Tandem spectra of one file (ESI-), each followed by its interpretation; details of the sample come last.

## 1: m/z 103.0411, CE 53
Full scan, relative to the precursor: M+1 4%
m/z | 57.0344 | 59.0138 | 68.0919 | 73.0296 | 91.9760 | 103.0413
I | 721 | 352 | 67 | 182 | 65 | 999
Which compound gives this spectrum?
No confident match or formula. It comes off at 1.9 min.

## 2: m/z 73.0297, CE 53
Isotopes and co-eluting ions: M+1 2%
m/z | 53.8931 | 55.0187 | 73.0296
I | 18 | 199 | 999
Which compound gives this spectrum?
Tentative composition C3H5O2-. It comes off at 1.9 min.
Annotated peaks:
55.0187 C3H3O-
73.0296 C3H5O2- precursor
Possible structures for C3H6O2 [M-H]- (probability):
20% propionate, CCC(=O)O
8% Hydroxyacetone, CC(=O)CO
72% none of these

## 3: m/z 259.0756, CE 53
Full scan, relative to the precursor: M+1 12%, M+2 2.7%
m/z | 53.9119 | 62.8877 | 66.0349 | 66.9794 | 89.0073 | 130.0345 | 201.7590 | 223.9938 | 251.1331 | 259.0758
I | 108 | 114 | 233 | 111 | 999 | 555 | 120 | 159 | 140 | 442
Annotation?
Losses from the precursor: C5H7NO3 to 130.0345. It comes off at 1.9 min.

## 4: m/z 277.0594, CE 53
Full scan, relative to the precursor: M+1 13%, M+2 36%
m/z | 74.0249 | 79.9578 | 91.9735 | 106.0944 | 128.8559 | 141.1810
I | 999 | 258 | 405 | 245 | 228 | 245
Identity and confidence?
Tentative composition C7H17O9S-. A better scan would help confirm this. Some main peaks are unassigned, so the spectrum may be mixed. It comes off at 1.9 min.

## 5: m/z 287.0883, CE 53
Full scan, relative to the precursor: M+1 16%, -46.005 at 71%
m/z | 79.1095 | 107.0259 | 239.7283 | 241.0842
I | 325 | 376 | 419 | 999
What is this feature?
Tentative composition C11H15N2O7-. It comes off at 1.9 min.
Annotated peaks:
107.0259 C5H3N2O-
241.0842 C10H13N2O5-

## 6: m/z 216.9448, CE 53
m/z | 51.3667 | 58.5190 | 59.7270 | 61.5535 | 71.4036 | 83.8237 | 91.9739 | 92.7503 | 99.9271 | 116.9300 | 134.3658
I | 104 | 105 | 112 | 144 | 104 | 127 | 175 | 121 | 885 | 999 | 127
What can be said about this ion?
Likely inorganic or metal-containing ion. It comes off at 2.0 min.

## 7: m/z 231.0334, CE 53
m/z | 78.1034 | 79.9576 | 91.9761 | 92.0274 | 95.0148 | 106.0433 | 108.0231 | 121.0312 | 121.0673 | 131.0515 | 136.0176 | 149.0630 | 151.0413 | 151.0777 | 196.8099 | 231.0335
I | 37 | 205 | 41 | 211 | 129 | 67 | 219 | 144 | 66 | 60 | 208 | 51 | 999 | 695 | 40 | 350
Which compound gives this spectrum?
Tentative composition C9H11O5S-. The spectrum may be mixed. It comes off at 2.0 min.
Annotated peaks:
92.0274 C6H4O-•
95.0148 C5H3O2-
131.0515 C9H7O-
136.0176 C7H4O3-•
151.0413 C8H7O3-
151.0777 C9H11O2-
231.0335 C9H11O5S- precursor

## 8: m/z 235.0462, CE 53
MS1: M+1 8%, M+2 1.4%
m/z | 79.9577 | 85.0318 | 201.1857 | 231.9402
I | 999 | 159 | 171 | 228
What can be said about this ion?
Likely inorganic or metal-containing ion. It comes off at 2.0 min.

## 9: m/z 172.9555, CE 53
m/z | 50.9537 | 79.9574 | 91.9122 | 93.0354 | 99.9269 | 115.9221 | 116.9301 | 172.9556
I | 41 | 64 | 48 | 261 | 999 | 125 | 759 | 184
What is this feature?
Likely inorganic or metal-containing ion. It comes off at 2.0 min.

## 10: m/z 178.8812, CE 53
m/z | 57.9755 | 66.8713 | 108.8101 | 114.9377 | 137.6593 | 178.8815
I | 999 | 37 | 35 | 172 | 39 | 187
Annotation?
Likely inorganic or metal-containing ion. A better scan would help confirm this. It comes off at 2.1 min.

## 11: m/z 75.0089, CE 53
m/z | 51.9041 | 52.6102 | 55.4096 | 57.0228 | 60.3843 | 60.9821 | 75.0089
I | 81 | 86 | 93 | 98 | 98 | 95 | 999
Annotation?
The ion is C2H3O3-. A better scan would help confirm this. It comes off at 2.1 min.

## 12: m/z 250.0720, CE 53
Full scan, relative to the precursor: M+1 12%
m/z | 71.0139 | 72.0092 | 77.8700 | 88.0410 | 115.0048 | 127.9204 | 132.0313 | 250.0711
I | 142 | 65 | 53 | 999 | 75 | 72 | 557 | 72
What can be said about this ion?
[M-H]- of C12H13NO5, probably Phenylacetylaspartic acid, O=C(O)CC(NC(=O)Cc1ccccc1)C(=O)O. It comes off at 2.1 min.
Annotated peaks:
71.0139 C3H3O2-
72.0092 C2H2NO2-
88.0410 C3H6NO2-
115.0048 C4H3O4-
132.0313 C4H6NO4-
250.0711 C12H12NO5- precursor
Possible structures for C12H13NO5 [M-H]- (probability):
83% Phenylacetylaspartic acid, O=C(O)CC(NC(=O)Cc1ccccc1)C(=O)O
17% none of these

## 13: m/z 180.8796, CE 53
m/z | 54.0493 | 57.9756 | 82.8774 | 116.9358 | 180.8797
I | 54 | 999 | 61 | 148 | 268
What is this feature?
Likely inorganic or metal-containing ion. It comes off at 2.1 min.

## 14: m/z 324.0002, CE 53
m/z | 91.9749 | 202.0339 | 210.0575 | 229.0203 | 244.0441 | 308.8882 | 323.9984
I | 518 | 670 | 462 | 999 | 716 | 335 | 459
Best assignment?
Tentative composition C13H10NO5S2-. It comes off at 2.1 min.
Annotated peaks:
202.0339 C11H8NOS-
210.0575 C13H8NO2-
229.0203 C12H7NO2S-•
244.0441 C13H10NO2S-
323.9984 C13H10NO5S2- precursor

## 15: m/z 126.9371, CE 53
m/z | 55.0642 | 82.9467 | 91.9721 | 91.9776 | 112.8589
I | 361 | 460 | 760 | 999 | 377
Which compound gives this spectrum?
Likely inorganic or metal-containing ion. It comes off at 2.1 min.

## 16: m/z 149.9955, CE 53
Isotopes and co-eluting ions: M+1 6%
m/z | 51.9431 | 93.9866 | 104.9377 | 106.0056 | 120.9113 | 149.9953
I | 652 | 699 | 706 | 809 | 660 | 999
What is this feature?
Likely inorganic or metal-containing ion. It comes off at 2.2 min.

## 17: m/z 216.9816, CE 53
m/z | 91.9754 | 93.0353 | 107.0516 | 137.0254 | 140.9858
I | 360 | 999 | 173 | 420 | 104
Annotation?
Tentative composition C7H5O6S-. A better scan would help confirm this. It comes off at 2.2 min.
Annotated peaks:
93.0353 C6H5O-
137.0254 C7H5O3-

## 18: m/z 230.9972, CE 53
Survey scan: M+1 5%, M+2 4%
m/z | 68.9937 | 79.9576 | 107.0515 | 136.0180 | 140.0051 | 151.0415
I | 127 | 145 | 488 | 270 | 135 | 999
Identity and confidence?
Tentative composition C8H7O6S-. A better scan would help confirm this. It comes off at 2.3 min.
Annotated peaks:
107.0515 C7H7O-
151.0415 C8H7O3-
Possible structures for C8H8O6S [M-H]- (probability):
28% methyl-4-hydroxybenzoate O-sulfate, COC(=O)c1ccc(OS(=O)(=O)O)cc1
3% Vanillin-4-sulfate, COc1cc(C=O)ccc1OS(=O)(=O)O
69% none of these

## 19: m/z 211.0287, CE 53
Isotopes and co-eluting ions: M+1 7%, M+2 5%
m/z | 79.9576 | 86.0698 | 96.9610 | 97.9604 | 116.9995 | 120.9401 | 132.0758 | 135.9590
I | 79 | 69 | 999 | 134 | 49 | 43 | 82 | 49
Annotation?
Likely inorganic or metal-containing ion. It comes off at 2.3 min.

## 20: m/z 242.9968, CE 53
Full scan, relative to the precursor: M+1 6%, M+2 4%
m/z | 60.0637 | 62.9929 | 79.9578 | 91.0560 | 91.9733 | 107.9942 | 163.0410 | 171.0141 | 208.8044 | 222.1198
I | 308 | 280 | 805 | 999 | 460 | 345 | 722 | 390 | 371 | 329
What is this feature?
Likely formula C9H8O6S ([M-H]-, ion C9H7O6S-). A better scan would help confirm this. It comes off at 2.3 min.
Annotated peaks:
91.0560 C7H7-
163.0410 C9H7O3-
Possible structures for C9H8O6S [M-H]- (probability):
26% 3-phenyl-2-sulfooxyprop-2-enoic acid, O=C(O)C(=Cc1ccccc1)OS(=O)(=O)O
5% 2-oxo-3-phenyl-3-sulfopropanoic acid, O=C(O)C(=O)C(c1ccccc1)S(=O)(=O)O
4% O=C(O)C(=O)Cc1ccc(S(=O)(=O)O)cc1 (in silico)
65% none of these

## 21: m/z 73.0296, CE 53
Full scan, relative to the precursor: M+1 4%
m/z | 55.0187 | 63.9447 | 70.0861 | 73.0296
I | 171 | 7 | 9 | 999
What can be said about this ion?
Likely formula C3H6O2 ([M-H]-, ion C3H5O2-). It comes off at 2.3 min.
Annotated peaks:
55.0187 C3H3O-
73.0296 C3H5O2- precursor
Possible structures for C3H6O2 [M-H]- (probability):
41% propionate, CCC(=O)O
9% Hydroxyacetone, CC(=O)CO
5% Lactaldehyde, CC(O)C=O
45% none of these

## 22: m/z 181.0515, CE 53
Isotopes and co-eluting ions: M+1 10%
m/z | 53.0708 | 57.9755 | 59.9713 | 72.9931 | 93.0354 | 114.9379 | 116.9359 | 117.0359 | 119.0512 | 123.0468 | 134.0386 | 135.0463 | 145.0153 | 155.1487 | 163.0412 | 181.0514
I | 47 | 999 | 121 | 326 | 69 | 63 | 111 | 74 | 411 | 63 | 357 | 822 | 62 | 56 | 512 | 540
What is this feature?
Losses from the precursor: H2O to 163.0412, CH2O2 to 135.0463. It comes off at 2.3 min.

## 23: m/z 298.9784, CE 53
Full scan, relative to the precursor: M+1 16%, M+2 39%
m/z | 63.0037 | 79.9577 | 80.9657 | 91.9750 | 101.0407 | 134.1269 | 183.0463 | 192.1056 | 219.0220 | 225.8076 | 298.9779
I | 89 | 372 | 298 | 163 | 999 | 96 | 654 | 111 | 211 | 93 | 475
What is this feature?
Tentative composition C12H8ClO5S-. It comes off at 2.3 min.
Annotated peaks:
80.9657 HO3S-
101.0407 C8H5-
183.0463 C12H7O2-
219.0220 C12H8ClO2-
298.9779 C12H8ClO5S- precursor

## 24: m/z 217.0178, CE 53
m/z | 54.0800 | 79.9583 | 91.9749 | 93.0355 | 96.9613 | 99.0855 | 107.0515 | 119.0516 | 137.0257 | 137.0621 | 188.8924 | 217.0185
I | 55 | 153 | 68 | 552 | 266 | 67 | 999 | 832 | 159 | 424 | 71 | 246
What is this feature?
Tentative composition C8H9O5S-. A better scan would help confirm this. The spectrum may be mixed. It comes off at 2.4 min.
Annotated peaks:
93.0355 C6H5O-
96.9613 HO4S-
107.0515 C7H7O-
137.0257 C7H5O3-
137.0621 C8H9O2-
217.0185 C8H9O5S- precursor

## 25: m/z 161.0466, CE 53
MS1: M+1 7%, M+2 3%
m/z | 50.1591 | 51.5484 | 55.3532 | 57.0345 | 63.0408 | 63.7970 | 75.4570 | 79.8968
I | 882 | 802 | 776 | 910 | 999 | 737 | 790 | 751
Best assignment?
Tentative composition C7H5N4O-. Some main peaks are unassigned, so the spectrum may be mixed. It comes off at 2.4 min.

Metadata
Source: Rattus norvegicus
Mass spectrometer: Thermo Q Exactive Orbitrap
Sample: material: serum; dose: 15 mg/kg/day; health: control (group housed); time: 3 weeks treatment; treatment: fluoxetine; group: Control
Dataset: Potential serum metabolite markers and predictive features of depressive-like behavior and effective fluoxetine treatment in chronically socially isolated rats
